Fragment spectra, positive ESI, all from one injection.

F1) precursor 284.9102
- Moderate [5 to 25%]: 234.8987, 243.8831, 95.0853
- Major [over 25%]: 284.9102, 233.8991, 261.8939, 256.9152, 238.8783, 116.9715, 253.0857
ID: Likely inorganic or metal-containing ion. Estimated probability 0.80. tR 553 s.

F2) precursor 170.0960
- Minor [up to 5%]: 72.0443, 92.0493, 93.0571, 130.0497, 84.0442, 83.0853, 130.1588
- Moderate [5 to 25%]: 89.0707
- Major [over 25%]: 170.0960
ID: The ion is C12H12N+. Possibly formed in the source. tR 553 s.

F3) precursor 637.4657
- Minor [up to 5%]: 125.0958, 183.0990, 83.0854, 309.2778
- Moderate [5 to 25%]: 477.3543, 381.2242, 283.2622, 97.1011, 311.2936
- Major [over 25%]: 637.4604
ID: Tentative composition C35H66NaO8+. Estimated probability 0.58. tR 554 s.
Annotated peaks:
  83.0854: C6H11+
  97.1011: C7H13+
  183.0990: C8H16NaO3+
  283.2622: C18H35O2+
  309.2778: C20H37O2+
  311.2936: C20H39O2+
  381.2242: C19H34NaO6+
  477.3543: C27H50NaO5+ (loss of C8H16O3)
  637.4604: C35H66NaO8+ precursor

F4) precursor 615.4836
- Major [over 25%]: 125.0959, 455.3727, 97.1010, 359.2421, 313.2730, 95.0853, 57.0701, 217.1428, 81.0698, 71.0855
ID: Tentative composition C35H67O8+. tR 554 s.
Annotated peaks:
  57.0701: C4H9+
  71.0855: C5H11+
  81.0698: C6H9+
  95.0853: C7H11+
  97.1010: C7H13+
  217.1428: C11H21O4+
  313.2730: C19H37O3+
  359.2421: C19H35O6+
  455.3727: C27H51O5+ (loss of C8H16O3)

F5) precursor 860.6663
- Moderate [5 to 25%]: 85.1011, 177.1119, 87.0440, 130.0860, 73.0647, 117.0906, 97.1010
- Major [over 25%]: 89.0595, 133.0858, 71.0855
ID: [M+NH4]+ of C44H90O14; a weak lead is CCCCCCCCCCCCCCCCCCOCCOCCOCCOCCOCCOCCOCCOCCOCCOCCOCCOCCOCCO or something close to it. Estimated probability 0.50. tR 555 s.
Annotated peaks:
  71.0855: C5H11+
  73.0647: C4H9O+
  85.1011: C6H13+
  87.0440: C4H7O2+
  89.0595: C4H9O2+
  97.1010: C7H13+
  117.0906: C6H13O2+
  133.0858: C6H13O3+
  177.1119: C8H17O4+
Possible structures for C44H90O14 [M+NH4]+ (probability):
  CCCCCCCCCCCCCCCCCCOCCOCCOCCOCCOCCOCCOCCOCCOCCOCCOCCOCCOCCO, p=0.50
  other, p=0.50

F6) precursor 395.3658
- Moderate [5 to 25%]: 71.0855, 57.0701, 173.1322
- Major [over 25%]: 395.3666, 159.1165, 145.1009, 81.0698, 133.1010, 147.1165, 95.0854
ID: C29H47+; most likely C29H50O2 as [M+H-2H2O]+. No structure assigned. Class: Steroids and steroid derivatives. Estimated probability 0.86. tR 555 s.
Annotated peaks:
  57.0701: C4H9+
  71.0855: C5H11+
  81.0698: C6H9+
  95.0854: C7H11+
  133.1010: C10H13+
  145.1009: C11H13+
  147.1165: C11H15+
  159.1165: C12H15+
  173.1322: C13H17+
  395.3666: C29H47+ precursor

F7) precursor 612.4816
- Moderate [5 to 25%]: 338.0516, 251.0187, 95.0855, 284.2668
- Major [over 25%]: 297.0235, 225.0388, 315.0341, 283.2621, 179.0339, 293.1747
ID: Tentative composition C35H66NO7+. A better scan would help confirm this. Estimated probability 0.73. tR 557 s.
Annotated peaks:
  95.0855: C7H11+
  179.0339: C9H7O4+
  225.0388: C10H9O6+
  283.2621: C18H35O2+
  293.1747: C17H25O4+

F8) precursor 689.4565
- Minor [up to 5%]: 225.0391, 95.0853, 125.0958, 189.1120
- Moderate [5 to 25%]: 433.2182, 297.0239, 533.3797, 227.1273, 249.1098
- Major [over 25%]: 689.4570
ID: By mass alone: 95.0853 C7H11+. tR 557 s.

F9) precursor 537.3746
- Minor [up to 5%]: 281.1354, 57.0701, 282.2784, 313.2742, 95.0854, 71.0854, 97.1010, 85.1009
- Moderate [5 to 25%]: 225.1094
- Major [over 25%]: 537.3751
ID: Tentative composition C29H54NaO7+. tR 557 s.
Annotated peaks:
  57.0701: C4H9+
  71.0854: C5H11+
  85.1009: C6H13+
  95.0854: C7H11+
  97.1010: C7H13+
  225.1094: C10H18NaO4+
  281.1354: C13H22NaO5+
  313.2742: C19H37O3+
  537.3751: C29H54NaO7+ precursor

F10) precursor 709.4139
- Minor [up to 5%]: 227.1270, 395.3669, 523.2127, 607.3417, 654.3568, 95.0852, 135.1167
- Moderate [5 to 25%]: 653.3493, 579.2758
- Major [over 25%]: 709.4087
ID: By mass alone: 135.1167 C10H15+, 95.0852 C7H11+. tR 558 s.

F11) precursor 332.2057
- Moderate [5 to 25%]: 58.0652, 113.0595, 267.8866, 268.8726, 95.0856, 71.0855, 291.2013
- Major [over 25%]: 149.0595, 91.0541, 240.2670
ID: Tentative composition C16H30NO6+. The call may need more than this one scan. Estimated probability 0.62. tR 559 s.
Annotated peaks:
  58.0652: C3H8N+
  71.0855: C5H11+
  91.0541: C7H7+
  95.0856: C7H11+
  113.0595: C6H9O2+
  149.0595: C9H9O2+ (loss of C7H21NO4)

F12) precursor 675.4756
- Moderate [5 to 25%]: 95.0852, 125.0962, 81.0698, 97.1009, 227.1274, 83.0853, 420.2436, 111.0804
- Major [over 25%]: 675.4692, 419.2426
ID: By mass alone: 111.0804 C7H11O+, 97.1009 C7H13+, 95.0852 C7H11+, 83.0853 C6H11+, 81.0698 C6H9+. tR 559 s.

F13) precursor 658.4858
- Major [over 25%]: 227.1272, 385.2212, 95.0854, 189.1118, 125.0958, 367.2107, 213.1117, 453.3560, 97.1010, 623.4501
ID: Tentative composition C36H68NO9+. tR 560 s.
Annotated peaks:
  95.0854: C7H11+
  97.1010: C7H13+
  189.1118: C9H17O4+
  213.1117: C11H17O4+
  227.1272: C12H19O4+
  385.2212: C20H33O7+
  453.3560: C27H49O5+
  623.4501: C36H63O8+ (loss of H2O + NH3)

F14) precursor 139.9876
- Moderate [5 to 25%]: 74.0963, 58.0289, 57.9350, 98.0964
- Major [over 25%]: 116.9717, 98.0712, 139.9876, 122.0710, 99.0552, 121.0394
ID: Unknown. tR 560 s.

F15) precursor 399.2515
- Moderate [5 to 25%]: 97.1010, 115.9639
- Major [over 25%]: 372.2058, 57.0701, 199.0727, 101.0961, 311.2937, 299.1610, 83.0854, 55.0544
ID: Likely Tri(butoxyethyl)phosphate, CCCCOCCOP(=O)(OCCOCCCC)OCCOCCCC (C18H39O7P, [M+H]+). Class: Organic phosphoric acids and derivatives. Estimated probability 0.90. tR 560 s.
Annotated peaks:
  55.0544: C4H7+
  57.0701: C4H9+ (piece *CCCC)
  83.0854: C6H11+
  97.1010: C7H13+
  101.0961: C6H13O+ (piece *CCOCCCC)
  199.0727: C6H16O5P+
  299.1610: C12H28O6P+ (piece *OP(=O)(OCCOCCCC)OCCOCCCC)
Possible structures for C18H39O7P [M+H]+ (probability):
  Tri(butoxyethyl)phosphate, CCCCOCCOP(=O)(OCCOCCCC)OCCOCCCC, p=0.90
  other, p=0.10

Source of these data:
Source given for the study: built environment
Acquired on: Q Exactive
This injection: setting: office building; surface location: floor_by_exit; method: C18 positive ESI Q Exactive Plus; extract: 50% ethanol; material: cloth surface swab
Title: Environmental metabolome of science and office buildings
